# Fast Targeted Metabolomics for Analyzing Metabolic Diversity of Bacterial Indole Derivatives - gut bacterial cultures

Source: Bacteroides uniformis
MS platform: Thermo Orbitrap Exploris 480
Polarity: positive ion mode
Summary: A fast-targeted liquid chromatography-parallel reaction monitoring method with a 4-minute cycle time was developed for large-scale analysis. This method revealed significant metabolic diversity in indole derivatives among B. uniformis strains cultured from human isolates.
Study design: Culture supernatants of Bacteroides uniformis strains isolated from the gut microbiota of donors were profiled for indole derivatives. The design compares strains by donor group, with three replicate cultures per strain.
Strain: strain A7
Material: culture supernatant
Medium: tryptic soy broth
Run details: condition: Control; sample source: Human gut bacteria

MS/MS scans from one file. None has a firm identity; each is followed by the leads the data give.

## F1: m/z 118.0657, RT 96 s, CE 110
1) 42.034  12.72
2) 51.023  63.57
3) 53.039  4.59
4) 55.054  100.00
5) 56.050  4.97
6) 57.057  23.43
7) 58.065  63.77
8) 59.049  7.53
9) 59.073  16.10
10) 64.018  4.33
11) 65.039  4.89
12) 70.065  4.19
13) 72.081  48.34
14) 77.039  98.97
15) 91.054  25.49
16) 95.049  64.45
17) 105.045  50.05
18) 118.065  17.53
Composition C8H8N+; not identified further.

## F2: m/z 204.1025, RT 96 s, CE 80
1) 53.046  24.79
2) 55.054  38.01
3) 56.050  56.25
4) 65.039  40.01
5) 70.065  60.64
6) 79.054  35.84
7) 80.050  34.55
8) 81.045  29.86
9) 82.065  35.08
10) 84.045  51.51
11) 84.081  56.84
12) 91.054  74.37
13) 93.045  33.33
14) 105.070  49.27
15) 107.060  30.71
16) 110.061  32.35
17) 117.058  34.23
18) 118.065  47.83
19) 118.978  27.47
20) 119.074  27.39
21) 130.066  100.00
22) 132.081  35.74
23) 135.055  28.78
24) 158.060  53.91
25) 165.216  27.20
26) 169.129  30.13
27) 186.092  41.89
Best ion formula, uncertain: C12H14NO2+. A better scan would help confirm this. Confidence 0.79.
Fragment ions: 55.054 C4H7+ | 56.050 C3H6N+ | 65.039 C5H5+ | 70.065 C4H8N+ | 79.054 C6H7+ | 80.050 C5H6N+ | 82.065 C5H8N+ | 84.045 C4H6NO+ | 84.081 C5H10N+ | 91.054 C7H7+ | 105.070 C8H9+ (C4H5NO2 lost) | 110.061 C6H8NO+ (C6H6O lost) | 117.058 C8H7N+• | 118.065 C8H8N+ (C4H6O2 lost) | 119.074 C8H9N+• | 130.066 C9H8N+ (C3H6O2 lost) | 132.081 C9H10N+ (C3H4O2 lost) | 158.060 C10H8NO+ (C2H6O lost) | 186.092 C12H12NO+ (H2O lost)

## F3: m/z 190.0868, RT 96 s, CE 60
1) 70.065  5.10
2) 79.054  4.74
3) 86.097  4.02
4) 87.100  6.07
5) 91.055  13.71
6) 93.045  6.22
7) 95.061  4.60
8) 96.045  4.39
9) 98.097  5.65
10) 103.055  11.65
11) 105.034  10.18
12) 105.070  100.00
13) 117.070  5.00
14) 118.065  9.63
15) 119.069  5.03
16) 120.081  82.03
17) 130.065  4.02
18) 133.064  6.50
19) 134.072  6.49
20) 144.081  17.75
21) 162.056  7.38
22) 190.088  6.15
Likely formula C11H11NO2 ([M+H]+, ion C11H12NO2+). Confidence 0.83.
Fragment ions: 70.065 C4H8N+ | 79.054 C6H7+ | 91.055 C7H7+ (C4H5NO2 lost) | 96.045 C5H6NO+ (C6H6O lost) | 103.055 C8H7+ (C3H5NO2 lost) | 105.034 C7H5O+ (C4H7NO lost) | 105.070 C8H9+ (C3H3NO2 lost) | 117.070 C9H9+ (C2H3NO2 lost) | 118.065 C8H8N+ (C3H4O2 lost) | 120.081 C8H10N+ (C3H2O2 lost) | 130.065 C9H8N+ (C2H4O2 lost) | 144.081 C10H10N+ (CH2O2 lost) | 162.056 C9H8NO2+ (C2H4 lost) | 190.088 precursor

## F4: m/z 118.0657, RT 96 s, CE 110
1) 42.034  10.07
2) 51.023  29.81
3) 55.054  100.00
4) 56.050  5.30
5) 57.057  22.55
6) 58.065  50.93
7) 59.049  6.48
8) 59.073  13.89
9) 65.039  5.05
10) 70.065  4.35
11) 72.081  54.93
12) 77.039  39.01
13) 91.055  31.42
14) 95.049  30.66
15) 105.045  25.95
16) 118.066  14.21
Composition C8H8N+; not identified further.

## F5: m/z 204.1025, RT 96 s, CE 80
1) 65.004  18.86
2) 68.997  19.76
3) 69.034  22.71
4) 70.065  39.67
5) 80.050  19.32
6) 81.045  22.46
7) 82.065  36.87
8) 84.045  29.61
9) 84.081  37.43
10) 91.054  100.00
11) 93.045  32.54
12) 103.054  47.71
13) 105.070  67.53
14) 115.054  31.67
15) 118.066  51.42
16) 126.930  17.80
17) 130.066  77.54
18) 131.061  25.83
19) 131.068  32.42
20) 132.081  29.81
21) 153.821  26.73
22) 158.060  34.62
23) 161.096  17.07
Best ion formula, uncertain: C12H14NO2+. A better scan would help confirm this. Confidence 0.83.
Fragment ions: 68.997 C3HO2+ | 69.034 C4H5O+ | 70.065 C4H8N+ | 80.050 C5H6N+ | 82.065 C5H8N+ | 84.045 C4H6NO+ | 84.081 C5H10N+ | 91.054 C7H7+ | 103.054 C8H7+ | 105.070 C8H9+ (C4H5NO2 lost) | 115.054 C9H7+ (C3H7NO2 lost) | 118.066 C8H8N+ (C4H6O2 lost) | 130.066 C9H8N+ (C3H6O2 lost) | 132.081 C9H10N+ (C3H4O2 lost) | 158.060 C10H8NO+ (C2H6O lost) | 161.096 C11H13O+ (HNCO lost)

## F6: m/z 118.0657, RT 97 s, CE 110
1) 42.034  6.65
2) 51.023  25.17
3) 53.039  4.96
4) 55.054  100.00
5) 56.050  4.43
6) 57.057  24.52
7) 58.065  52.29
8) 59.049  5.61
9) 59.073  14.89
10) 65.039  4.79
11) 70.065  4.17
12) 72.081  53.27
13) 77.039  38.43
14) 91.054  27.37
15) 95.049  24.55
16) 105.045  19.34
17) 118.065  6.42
Composition C8H8N+; not identified further.

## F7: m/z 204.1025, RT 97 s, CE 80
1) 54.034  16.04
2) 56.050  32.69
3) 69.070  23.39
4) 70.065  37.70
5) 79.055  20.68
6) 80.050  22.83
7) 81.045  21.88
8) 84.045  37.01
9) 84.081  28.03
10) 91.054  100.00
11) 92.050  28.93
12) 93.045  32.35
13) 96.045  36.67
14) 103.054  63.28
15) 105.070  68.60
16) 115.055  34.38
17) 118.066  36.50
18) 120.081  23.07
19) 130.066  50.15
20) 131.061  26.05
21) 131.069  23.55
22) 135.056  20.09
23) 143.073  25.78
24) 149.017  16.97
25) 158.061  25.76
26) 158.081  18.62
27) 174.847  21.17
Best ion formula, uncertain: C12H14NO2+. Confidence 0.85.
Fragment ions: 54.034 C3H4N+ | 56.050 C3H6N+ | 69.070 C5H9+ | 70.065 C4H8N+ | 79.055 C6H7+ | 80.050 C5H6N+ | 84.045 C4H6NO+ | 84.081 C5H10N+ | 91.054 C7H7+ | 92.050 C6H6N+ | 96.045 C5H6NO+ | 103.054 C8H7+ | 105.070 C8H9+ (C4H5NO2 lost) | 115.055 C9H7+ (C3H7NO2 lost) | 118.066 C8H8N+ (C4H6O2 lost) | 120.081 C8H10N+ (C4H4O2 lost) | 130.066 C9H8N+ (C3H6O2 lost) | 143.073 C10H9N+• | 158.061 C10H8NO+ (C2H6O lost)

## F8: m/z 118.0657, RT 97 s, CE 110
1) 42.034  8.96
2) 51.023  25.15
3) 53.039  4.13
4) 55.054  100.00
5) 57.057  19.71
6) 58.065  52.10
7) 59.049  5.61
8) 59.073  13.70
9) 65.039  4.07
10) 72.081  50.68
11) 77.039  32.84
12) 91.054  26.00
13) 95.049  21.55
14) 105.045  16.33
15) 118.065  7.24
Composition C8H8N+; not identified further.

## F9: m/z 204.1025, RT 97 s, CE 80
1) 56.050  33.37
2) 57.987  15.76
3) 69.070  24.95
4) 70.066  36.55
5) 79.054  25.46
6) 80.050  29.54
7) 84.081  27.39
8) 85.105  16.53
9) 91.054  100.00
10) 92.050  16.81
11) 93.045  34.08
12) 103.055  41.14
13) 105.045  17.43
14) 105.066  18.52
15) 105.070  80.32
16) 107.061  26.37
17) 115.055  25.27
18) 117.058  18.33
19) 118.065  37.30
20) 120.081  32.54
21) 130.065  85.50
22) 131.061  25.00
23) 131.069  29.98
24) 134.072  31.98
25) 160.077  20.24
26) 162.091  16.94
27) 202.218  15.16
Best ion formula, uncertain: C12H14NO2+. A better scan would help confirm this. Confidence 0.81.
Fragment ions: 56.050 C3H6N+ | 69.070 C5H9+ | 70.066 C4H8N+ | 79.054 C6H7+ | 80.050 C5H6N+ | 84.081 C5H10N+ | 91.054 C7H7+ | 92.050 C6H6N+ | 103.055 C8H7+ | 105.070 C8H9+ (C4H5NO2 lost) | 115.055 C9H7+ (C3H7NO2 lost) | 117.058 C8H7N+• | 118.065 C8H8N+ (C4H6O2 lost) | 120.081 C8H10N+ (C4H4O2 lost) | 130.065 C9H8N+ (C3H6O2 lost) | 160.077 C10H10NO+ (C2H4O lost) | 162.091 C10H12NO+ (C2H2O lost)

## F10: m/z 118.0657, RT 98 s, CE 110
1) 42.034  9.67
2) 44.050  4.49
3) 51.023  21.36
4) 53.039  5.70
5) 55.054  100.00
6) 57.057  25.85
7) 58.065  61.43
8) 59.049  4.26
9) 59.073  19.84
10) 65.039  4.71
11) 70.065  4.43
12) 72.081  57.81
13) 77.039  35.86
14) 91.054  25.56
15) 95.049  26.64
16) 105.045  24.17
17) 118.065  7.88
Composition C8H8N+; not identified further.

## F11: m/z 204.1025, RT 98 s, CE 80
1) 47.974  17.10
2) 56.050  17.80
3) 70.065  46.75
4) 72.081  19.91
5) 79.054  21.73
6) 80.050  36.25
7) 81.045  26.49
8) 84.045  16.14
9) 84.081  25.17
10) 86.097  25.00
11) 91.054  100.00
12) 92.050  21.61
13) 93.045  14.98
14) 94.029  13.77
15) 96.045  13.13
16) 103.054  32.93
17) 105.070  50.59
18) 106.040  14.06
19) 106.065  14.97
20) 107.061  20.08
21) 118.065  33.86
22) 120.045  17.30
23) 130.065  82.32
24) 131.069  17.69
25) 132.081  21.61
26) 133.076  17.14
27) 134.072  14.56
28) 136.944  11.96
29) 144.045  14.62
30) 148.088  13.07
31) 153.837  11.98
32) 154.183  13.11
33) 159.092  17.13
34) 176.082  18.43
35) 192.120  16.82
Likely formula C12H13NO2 ([M+H]+, ion C12H14NO2+). Confidence 0.71.
Fragment ions: 56.050 C3H6N+ | 70.065 C4H8N+ | 72.081 C4H10N+ | 79.054 C6H7+ | 80.050 C5H6N+ | 84.045 C4H6NO+ | 84.081 C5H10N+ | 91.054 C7H7+ | 92.050 C6H6N+ | 94.029 C5H4NO+ | 96.045 C5H6NO+ | 103.054 C8H7+ | 105.070 C8H9+ (C4H5NO2 lost) | 106.065 C7H8N+ (C5H6O2 lost) | 118.065 C8H8N+ (C4H6O2 lost) | 120.045 C7H6NO+ (C5H8O lost) | 130.065 C9H8N+ (C3H6O2 lost) | 132.081 C9H10N+ (C3H4O2 lost) | 144.045 C9H6NO+ (C3H8O lost) | 148.088 C10H12O+•

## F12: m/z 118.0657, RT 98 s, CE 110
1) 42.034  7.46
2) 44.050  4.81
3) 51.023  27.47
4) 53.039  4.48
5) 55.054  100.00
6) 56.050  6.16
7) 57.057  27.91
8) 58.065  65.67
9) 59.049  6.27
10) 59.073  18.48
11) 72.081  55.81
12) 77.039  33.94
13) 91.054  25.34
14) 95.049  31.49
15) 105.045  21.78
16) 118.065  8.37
Composition C8H8N+; not identified further.

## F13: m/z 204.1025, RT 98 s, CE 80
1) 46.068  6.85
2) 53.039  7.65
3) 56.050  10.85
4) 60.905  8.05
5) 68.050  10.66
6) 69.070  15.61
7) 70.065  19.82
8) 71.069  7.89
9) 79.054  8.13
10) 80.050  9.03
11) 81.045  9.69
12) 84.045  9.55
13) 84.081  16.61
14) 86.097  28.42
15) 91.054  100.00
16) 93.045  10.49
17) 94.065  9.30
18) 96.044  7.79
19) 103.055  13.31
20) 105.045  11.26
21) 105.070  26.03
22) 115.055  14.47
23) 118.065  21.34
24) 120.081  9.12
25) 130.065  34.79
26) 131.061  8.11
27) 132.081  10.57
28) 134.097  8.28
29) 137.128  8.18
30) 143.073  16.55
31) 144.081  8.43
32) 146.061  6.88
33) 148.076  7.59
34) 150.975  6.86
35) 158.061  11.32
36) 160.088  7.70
Likely formula C12H13NO2 ([M+H]+, ion C12H14NO2+). Confidence 0.73.
Fragment ions: 53.039 C4H5+ | 56.050 C3H6N+ | 68.050 C4H6N+ | 69.070 C5H9+ | 70.065 C4H8N+ | 79.054 C6H7+ | 80.050 C5H6N+ | 84.045 C4H6NO+ | 84.081 C5H10N+ | 91.054 C7H7+ | 94.065 C6H8N+ | 96.044 C5H6NO+ | 103.055 C8H7+ | 105.070 C8H9+ (C4H5NO2 lost) | 115.055 C9H7+ (C3H7NO2 lost) | 118.065 C8H8N+ (C4H6O2 lost) | 120.081 C8H10N+ (C4H4O2 lost) | 130.065 C9H8N+ (C3H6O2 lost) | 132.081 C9H10N+ (C3H4O2 lost) | 134.097 C9H12N+ (C3H2O2 lost) | 143.073 C10H9N+• | 144.081 C10H10N+ (C2H4O2 lost) | 146.061 C9H8NO+ (C3H6O lost) | 148.076 C9H10NO+ (C3H4O lost) | 158.061 C10H8NO+ (C2H6O lost)

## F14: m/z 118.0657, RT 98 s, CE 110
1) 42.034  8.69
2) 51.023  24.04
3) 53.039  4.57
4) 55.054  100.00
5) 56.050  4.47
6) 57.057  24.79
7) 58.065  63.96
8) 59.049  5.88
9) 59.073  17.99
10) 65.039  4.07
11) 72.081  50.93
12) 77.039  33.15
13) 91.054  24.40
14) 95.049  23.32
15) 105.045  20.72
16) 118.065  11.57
Composition C8H8N+; not identified further.

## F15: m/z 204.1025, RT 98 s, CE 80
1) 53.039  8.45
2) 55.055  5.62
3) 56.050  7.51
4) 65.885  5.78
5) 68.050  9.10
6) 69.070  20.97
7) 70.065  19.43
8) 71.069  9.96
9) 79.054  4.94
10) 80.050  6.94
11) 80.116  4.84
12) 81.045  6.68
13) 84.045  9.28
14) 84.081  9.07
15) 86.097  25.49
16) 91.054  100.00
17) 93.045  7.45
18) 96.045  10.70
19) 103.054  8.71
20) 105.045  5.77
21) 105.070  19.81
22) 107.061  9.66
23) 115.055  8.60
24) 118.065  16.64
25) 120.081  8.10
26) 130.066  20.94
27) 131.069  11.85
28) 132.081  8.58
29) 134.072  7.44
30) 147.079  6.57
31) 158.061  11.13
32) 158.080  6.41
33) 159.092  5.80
Likely formula C12H13NO2 ([M+H]+, ion C12H14NO2+). Confidence 0.75.
Fragment ions: 53.039 C4H5+ | 55.055 C4H7+ | 56.050 C3H6N+ | 68.050 C4H6N+ | 69.070 C5H9+ | 70.065 C4H8N+ | 79.054 C6H7+ | 80.050 C5H6N+ | 84.045 C4H6NO+ | 84.081 C5H10N+ | 91.054 C7H7+ | 96.045 C5H6NO+ | 103.054 C8H7+ | 105.070 C8H9+ (C4H5NO2 lost) | 115.055 C9H7+ (C3H7NO2 lost) | 118.065 C8H8N+ (C4H6O2 lost) | 120.081 C8H10N+ (C4H4O2 lost) | 130.066 C9H8N+ (C3H6O2 lost) | 132.081 C9H10N+ (C3H4O2 lost) | 158.061 C10H8NO+ (C2H6O lost)

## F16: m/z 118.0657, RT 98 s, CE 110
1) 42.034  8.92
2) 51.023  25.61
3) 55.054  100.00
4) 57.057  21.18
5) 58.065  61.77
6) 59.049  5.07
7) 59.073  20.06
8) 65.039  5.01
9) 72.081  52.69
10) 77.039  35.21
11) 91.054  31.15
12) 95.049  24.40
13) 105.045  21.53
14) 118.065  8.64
Composition C8H8N+; not identified further.
